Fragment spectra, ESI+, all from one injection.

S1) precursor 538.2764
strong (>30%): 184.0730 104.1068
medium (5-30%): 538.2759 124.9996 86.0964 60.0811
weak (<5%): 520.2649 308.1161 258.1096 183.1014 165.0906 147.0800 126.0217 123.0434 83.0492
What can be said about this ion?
Candidate ion formulas, none certain: C29H41NNaO7+, score 0.72. The first would be C29H41NO7 as [M+Na]+. Assuming C29H41NNaO7+: assigned ions: 184.0730 C10H11NNaO+, 104.1068 C5H14NO+, 86.0964 C5H12N+, 60.0811 C3H10N+. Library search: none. Elutes at 3.9 min.

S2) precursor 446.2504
strong (>30%): 446.2506 [C23H37NNaO6+ (precursor)] 276.1202 [C13H19NNaO4+]
medium (5-30%): 246.1098 [C12H17NNaO3+] 223.1299 [C11H20NaO3+]
weak (<5%): 428.2396 [C23H35NNaO5+ (loss of H2O)] 416.2390 398.2289 327.3597 230.7334 200.1283 126.0222 97.0270 93.0698 85.0284 84.0808 70.0653
Best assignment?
Ion C23H37NNaO6+, likely [M+Na]+ of C23H37NO6; structure open. Confidence 0.89. Elutes at 4.0 min.

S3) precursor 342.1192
strong (>30%): 342.1190 [C16H16N5O4+ (precursor)] 220.0827 [C9H10N5O2+]
medium (5-30%): 135.0662 [C6H7N4+] 135.0439 [C8H7O2+]
weak (<5%): 258.1049 257.1031 152.0453
Identity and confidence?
Tentatively clathridine A, CN1C(=O)N=C(Nc2nc(Cc3ccc4c(c3)OCO4)cn2C)C1=O or a related isomer (C16H15N5O4, [M+H]+). Confidence 0.50. Elutes at 4.1 min.
Ranked candidates for C16H15N5O4 [M+H]+: clathridine A, CN1C(=O)N=C(Nc2nc(Cc3ccc4c(c3)OCO4)cn2C)C1=O: 0.33; CNC1=NC(=Nc2nc(Cc3ccc4c(c3)OCO4)cn2C)C(=O)O1: 0.20; not listed: 0.47

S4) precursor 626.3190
strong (>30%): 308.1156 [C19H15N3Na+] 126.0217
medium (5-30%): 326.1262 [C19H17N3NaO+] 290.1051 266.0687 [C16H9N3Na+] 208.0635 [C13H8N2O+•] 192.0322 183.1012 [C10H15O3+] 165.0907 [C10H13O2+] 147.0801 [C10H11O+] 137.0958 [C9H13O+] 121.0645 [C8H9O+] 119.0853 [C9H11+] 101.0596 [C5H9O2+] 99.0802 [C6H11O+] 93.0696 [C7H9+] 83.0491 [C5H7O+] 55.0546 [C4H7+]
weak (<5%): 283.1897 [C16H27O4+] 123.0435 85.0284 [C4H5O2+] 69.0337 [C4H5O+]
Annotation?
Best ion formula, uncertain: C35H45N3NaO6+. This ion alone may not settle the call. Confidence 0.56. Elutes at 4.4 min.

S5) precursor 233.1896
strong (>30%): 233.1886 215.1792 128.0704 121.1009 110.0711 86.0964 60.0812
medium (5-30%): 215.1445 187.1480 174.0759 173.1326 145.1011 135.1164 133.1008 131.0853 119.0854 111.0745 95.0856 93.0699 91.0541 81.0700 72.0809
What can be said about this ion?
Neutral losses: H2O to 215.1792, C2H6O to 187.1480. Low-mass fragments fit 173.1326 C13H17+, 145.1011 C11H13+, 131.0853 C10H11+, 119.0854 C9H11+, 95.0856 C7H11+, 93.0699 C7H9+, 91.0541 C7H7+, 81.0700 C6H9+. Commonly read as 91.0541 (benzyl or tropylium), though other structures fit. No confident formula. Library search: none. Elutes at 4.4 min.

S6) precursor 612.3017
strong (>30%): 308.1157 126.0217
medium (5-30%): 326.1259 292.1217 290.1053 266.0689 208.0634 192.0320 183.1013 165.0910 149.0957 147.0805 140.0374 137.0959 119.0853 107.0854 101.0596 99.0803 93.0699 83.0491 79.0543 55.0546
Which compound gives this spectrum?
Low-mass fragments fit 149.0957 C10H13O+, 137.0959 C9H13O+, 119.0853 C9H11+, 107.0854 C8H11+, 101.0596 C5H9O2+, 99.0803 C6H11O+, 93.0699 C7H9+, 83.0491 C5H7O+, 79.0543 C6H7+, 55.0546 C4H7+. Candidate ion formulas, none certain: C31H50NO7S2+, score 0.30; C27H50NO12S+, score 0.25. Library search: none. Elutes at 4.4 min.

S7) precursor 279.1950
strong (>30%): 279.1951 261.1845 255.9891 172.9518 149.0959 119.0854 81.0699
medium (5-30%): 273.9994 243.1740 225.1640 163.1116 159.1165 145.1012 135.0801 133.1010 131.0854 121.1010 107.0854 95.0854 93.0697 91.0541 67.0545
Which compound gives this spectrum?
Neutral losses: H2O to 261.1845, 2 H2O to 243.1740, 3 H2O to 225.1640. Low-mass fragments fit 163.1116 C11H15O+, 159.1165 C12H15+, 149.0959 C10H13O+, 145.1012 C11H13+, 135.0801 C9H11O+, 131.0854 C10H11+, 119.0854 C9H11+, 107.0854 C8H11+, 95.0854 C7H11+, 93.0697 C7H9+, 91.0541 C7H7+, 81.0699 C6H9+, 67.0545 C5H7+. Commonly read as 91.0541 (benzyl or tropylium), though other structures fit. No confident formula. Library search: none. Elutes at 4.6 min.

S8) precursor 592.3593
strong (>30%): 184.0731 [C5H15NO4P+] 126.0217 104.1068 [C5H14NO+]
medium (5-30%): 592.3617 [C29H55NO9P+ (precursor)] 467.2971 308.1159 [C16H21O4P+•] 290.1066 183.1014 [C10H15O3+] 165.0908 [C10H13O2+] 86.0964 [C5H12N+] 83.0491 [C5H7O+] 60.0812 [C3H10N+] 55.0547 [C4H7+]
weak (<5%): 574.3565 192.0320 149.0962 [C10H13O+] 148.0035 147.0800 [C10H11O+] 137.0959 124.9994 [C2H6O4P+] 119.0854 [C9H11+] 107.0857
Annotation?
Best ion formula, uncertain: C29H55NO9P+. Confidence 0.60. Elutes at 4.6 min.

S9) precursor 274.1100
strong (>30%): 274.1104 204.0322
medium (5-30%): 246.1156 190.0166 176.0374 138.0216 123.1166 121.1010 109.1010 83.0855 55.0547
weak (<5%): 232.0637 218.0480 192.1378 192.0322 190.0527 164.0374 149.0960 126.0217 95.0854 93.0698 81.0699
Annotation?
Neutral losses: CO to 246.1156, C4H8 to 218.0480. Candidate ion formulas, none certain: C12H20NO4S+, score 0.58. The first would be C12H19NO4S as [M+H]+. Assuming C12H20NO4S+: assigned ions: 246.1156 C11H20NO3S+, 232.0637 C9H14NO4S+, 218.0480 C8H12NO4S+, 204.0322 C7H10NO4S+, 192.1378 C12H18NO+, 192.0322 C6H10NO4S+, 190.0527 C7H12NO3S+, 190.0166 C6H8NO4S+, 176.0374 C6H10NO3S+, 164.0374 C5H10NO3S+, 149.0960 C10H13O+, 138.0216 C3H8NO3S+, 126.0217 C2H8NO3S+, 109.1010 C8H13+, 95.0854 C7H11+, 93.0698 C7H9+, 83.0855 C6H11+, 81.0699 C6H9+, 55.0547 C4H7+. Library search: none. Elutes at 4.6 min.

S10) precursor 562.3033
strong (>30%): 290.1051 [C12H20NO5S+] 165.0907 [C10H13O2+] 126.0217 [C2H8NO3S+]
medium (5-30%): 308.1157 [C12H22NO6S+] 272.0946 [C12H18NO4S+] 208.0634 [C7H14NO4S+] 192.0321 [C6H10NO4S+] 183.1013 [C10H15O3+] 147.0801 [C10H11O+] 137.0958 [C9H13O+] 123.0801 [C8H11O+] 123.0438 [C7H7O2+] 121.1010 121.0646 [C8H9O+] 119.0853 [C9H11+] 105.0697 [C8H9+] 93.0697 [C7H9+] 91.0540 [C7H7+] 85.0283 [C4H5O2+] 83.0491 [C5H7O+] 69.0337 [C4H5O+] 55.0547 [C4H7+]
What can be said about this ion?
Best ion formula, uncertain: C27H48NO9S+. Confidence 0.76. Elutes at 4.6 min.

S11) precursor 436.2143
strong (>30%): 204.0322 [C7H10NO4S+] 149.0959 [C10H13O+] 135.0802 [C9H11O+]
medium (5-30%): 436.2133 [C23H34NO5S+ (precursor)] 418.2033 [C23H32NO4S+ (loss of H2O)] 286.1104 [C13H20NO4S+] 274.1100 [C12H20NO4S+] 260.0950 [C11H18NO4S+] 232.0637 [C9H14NO4S+] 163.1115 [C11H15O+] 159.1168 [C12H15+] 145.1010 [C11H13+] 138.0217 [C3H8NO3S+] 133.1011 131.0854 [C10H11+] 121.1011 121.0646 [C8H9O+] 107.0853 [C8H11+] 95.0854 [C7H11+] 93.0697 [C7H9+] 81.0700 [C6H9+] 81.0335 [C5H5O+]
Which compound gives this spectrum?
Best ion formula, uncertain: C23H34NO5S+. Confidence 0.73. Elutes at 4.7 min.

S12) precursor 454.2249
strong (>30%): 135.0802 [C9H11O+]
medium (5-30%): 436.2118 418.2034 [C23H32NO4S+ (loss of 2 H2O)] 274.1101 [C12H20NO4S+] 260.0942 [C11H18NO4S+] 232.0633 [C9H14NO4S+] 204.0323 [C7H10NO4S+] 149.0959 [C10H13O+] 145.1010 [C11H13+] 126.0216 [C2H8NO3S+]
weak (<5%): 286.1108 163.1120 [C11H15O+] 159.1167 138.0218 135.1160 133.1009 131.0852 121.0646 109.1007 [C8H13+] 107.0853 [C8H11+] 95.0856 81.0699
Best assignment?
Best ion formula, uncertain: C23H36NO6S+. Confidence 0.85. Elutes at 4.7 min.

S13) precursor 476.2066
strong (>30%): 458.1966 [C23H33NNaO5S+ (loss of H2O)] 326.1026 [C13H21NNaO5S+] 296.0922 [C12H19NNaO4S+] 85.0284 [C4H5O2+]
medium (5-30%): 430.1988 392.1424 354.2445 324.1230 [C14H23NNaO4S+] 279.2307 [C18H31O2+] 270.1061 149.1325 [C11H17+] 148.0035 144.1019 [C7H14NO2+] 137.0961 [C9H13O+] 135.0802 [C9H11O+] 126.0217 [C2H8NO3S+] 119.0854 [C9H11+] 109.1008 [C8H13+] 95.0854 [C7H11+] 93.0699 [C7H9+] 81.0699 [C6H9+] 60.0811 [C3H10N+]
Identity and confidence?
Best ion formula, uncertain: C23H35NNaO6S+. This ion alone may not settle the call. Confidence 0.84. Elutes at 4.7 min.

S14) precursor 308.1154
strong (>30%): 308.1157 [C12H22NO6S+ (precursor)] 126.0217 [C2H8NO3S+] 101.0596 [C5H9O2+] 83.0491 [C5H7O+] 55.0546 [C4H7+]
medium (5-30%): 208.0633 [C7H14NO4S+] 192.0320 [C6H10NO4S+] 183.1013 [C10H15O3+] 165.0907 [C10H13O2+] 147.0802 [C10H11O+] 137.0959 [C9H13O+] 121.0645 [C8H9O+] 119.0853 [C9H11+] 97.0647 [C6H9O+] 93.0698 [C7H9+] 85.0284 [C4H5O2+] 79.0543 [C6H7+] 69.0337 [C4H5O+]
weak (<5%): 220.0632 [C8H14NO4S+ (loss of C4H8O2)] 123.0438 [C7H7O2+] 91.0540 [C7H7+] 67.0545 [C5H7+]
Annotation?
Best ion formula, uncertain: C12H22NO6S+. Confidence 0.56. Elutes at 4.7 min.

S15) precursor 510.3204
strong (>30%): 184.0731 [C5H15NO4P+] 104.1068 [C5H14NO+]
medium (5-30%): 510.3200 [C24H49NO8P+ (precursor)] 492.3073 [C24H47NO7P+ (loss of H2O)] 450.2996 180.1018 [C10H14NO2+] 166.0860 [C9H12NO2+] 124.9995 [C2H6O4P+] 86.0964 [C5H12N+] 60.0812 [C3H10N+]
weak (<5%): 474.2957 298.1792 284.1638 218.1183 216.1019 204.1014 192.1019 178.0863 [C10H12NO2+] 152.0704 [C8H10NO2+] 126.0220 119.0853 107.0852
What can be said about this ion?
A weak lead: LPC 16:1;O, C24H48NO8P, [M+H]+. Confidence 0.81. Elutes at 4.7 min.

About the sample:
Source given for the study: environmental samples
Mass spectrometer: Q Exactive
Preparation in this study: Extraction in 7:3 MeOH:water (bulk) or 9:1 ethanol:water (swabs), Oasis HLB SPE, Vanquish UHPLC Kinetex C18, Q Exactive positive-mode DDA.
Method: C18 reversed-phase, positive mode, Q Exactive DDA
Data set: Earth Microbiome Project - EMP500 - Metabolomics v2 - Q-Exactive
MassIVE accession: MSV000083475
